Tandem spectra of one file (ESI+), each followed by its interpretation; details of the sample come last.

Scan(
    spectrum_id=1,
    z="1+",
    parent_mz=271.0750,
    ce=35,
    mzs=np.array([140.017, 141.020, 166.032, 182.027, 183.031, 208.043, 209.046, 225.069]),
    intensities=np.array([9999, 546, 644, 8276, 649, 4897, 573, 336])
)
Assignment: [M+H]+ of C11H14N2O4S, probably 3-(Cystein-S-yl)paracetamol, CC(=O)Nc1ccc(O)c(SCC(N)C(=O)O)c1. It comes off at 199 s.
Annotated peaks: 208.043 C10H10NO2S+ (CH5NO2 lost); 182.027 C8H8NO2S+ (*Sc1cc(NC(C)=O)ccc1O); 166.032 C8H8NOS+; 140.017 C6H6NOS+
Chance of each structure for C11H14N2O4S [M+H]+: 3-(Cystein-S-yl)paracetamol, CC(=O)Nc1ccc(O)c(SCC(N)C(=O)O)c1 0.76; none of these 0.24

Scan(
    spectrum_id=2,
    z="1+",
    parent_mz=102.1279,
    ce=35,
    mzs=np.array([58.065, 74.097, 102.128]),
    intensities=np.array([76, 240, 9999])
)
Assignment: C6H16N+; most likely C6H15N as [M+H]+. No structure assigned. Class: Organonitrogen compounds. It comes off at 199 s.
Annotated peaks: 102.128 C6H16N+ precursor; 74.097 C4H12N+ (C2H4 lost); 58.065 C3H8N+ (C3H8 lost)
Chance of each structure for C6H15N [M+H]+: Triethylamine, CCN(CC)CC 0.45; none of these 0.55

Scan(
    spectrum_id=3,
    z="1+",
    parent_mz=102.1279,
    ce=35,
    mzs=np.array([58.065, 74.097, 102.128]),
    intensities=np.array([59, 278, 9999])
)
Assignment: C6H16N+; most likely C6H15N as [M+H]+. No structure assigned. Class: Organonitrogen compounds. It comes off at 200 s.
Annotated peaks: 102.128 C6H16N+ precursor; 74.097 C4H12N+ (C2H4 lost); 58.065 C3H8N+ (C3H8 lost)
Chance of each structure for C6H15N [M+H]+: Triethylamine, CCN(CC)CC 0.45; none of these 0.55

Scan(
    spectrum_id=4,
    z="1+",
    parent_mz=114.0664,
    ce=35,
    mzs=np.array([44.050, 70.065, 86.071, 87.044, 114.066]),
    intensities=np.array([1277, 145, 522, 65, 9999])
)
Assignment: C4H8N3O+; most likely C4H7N3O as [M+H]+. No structure assigned. It comes off at 200 s.
Annotated peaks: 114.066 C4H8N3O+ precursor; 86.071 C3H8N3+ (CO lost); 44.050 C2H6N+ (C2H2N2O lost)
Chance of each structure for C4H7N3O [M+H]+: Creatinine, Cn1cc(O)nc1N 0.18; none of these 0.82

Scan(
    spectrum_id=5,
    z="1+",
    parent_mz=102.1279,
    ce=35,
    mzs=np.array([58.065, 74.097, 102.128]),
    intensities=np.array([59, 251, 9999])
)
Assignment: C6H16N+; most likely C6H15N as [M+H]+. No structure assigned. It comes off at 201 s.
Annotated peaks: 102.128 C6H16N+ precursor; 74.097 C4H12N+ (C2H4 lost); 58.065 C3H8N+ (C3H8 lost)
Chance of each structure for C6H15N [M+H]+: Triethylamine, CCN(CC)CC 0.45; none of these 0.55

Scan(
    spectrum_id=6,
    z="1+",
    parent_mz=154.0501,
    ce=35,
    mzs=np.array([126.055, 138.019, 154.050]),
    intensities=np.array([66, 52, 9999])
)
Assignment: C7H8NO3+; most likely C7H7NO3 as [M+H]+. No structure assigned. It comes off at 201 s.
Annotated peaks: 154.050 C7H8NO3+ precursor; 138.019 C6H4NO3+ (CH4 lost); 126.055 C6H8NO2+ (CO lost)

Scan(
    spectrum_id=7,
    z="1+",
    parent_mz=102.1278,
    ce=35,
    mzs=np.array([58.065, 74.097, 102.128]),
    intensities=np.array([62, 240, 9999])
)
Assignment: C6H16N+; most likely C6H15N as [M+H]+. No structure assigned. Class: Organonitrogen compounds. It comes off at 202 s.
Annotated peaks: 102.128 C6H16N+ precursor; 74.097 C4H12N+ (C2H4 lost); 58.065 C3H8N+ (C3H8 lost)
Chance of each structure for C6H15N [M+H]+: Triethylamine, CCN(CC)CC 0.45; none of these 0.55

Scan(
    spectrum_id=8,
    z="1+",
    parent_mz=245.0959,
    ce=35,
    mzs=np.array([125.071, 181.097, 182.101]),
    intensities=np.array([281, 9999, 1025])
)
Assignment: Tentatively Cyclo(L-Pro-OMet), C[S+]([O-])CCC1NC(=O)C2CCCN2C1=O or a related isomer (C10H16N2O3S, [M+H]+). Class: Carboxylic acids and derivatives. It comes off at 203 s.
Annotated peaks: 181.097 C9H13N2O2+ (CH4OS lost)
Chance of each structure for C10H16N2O3S [M+H]+: Cyclo(L-Pro-OMet), C[S+]([O-])CCC1NC(=O)C2CCCN2C1=O 0.63; none of these 0.37

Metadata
Acquired on: Thermo Orbitrap Exploris 480
Run type: pooled QC
This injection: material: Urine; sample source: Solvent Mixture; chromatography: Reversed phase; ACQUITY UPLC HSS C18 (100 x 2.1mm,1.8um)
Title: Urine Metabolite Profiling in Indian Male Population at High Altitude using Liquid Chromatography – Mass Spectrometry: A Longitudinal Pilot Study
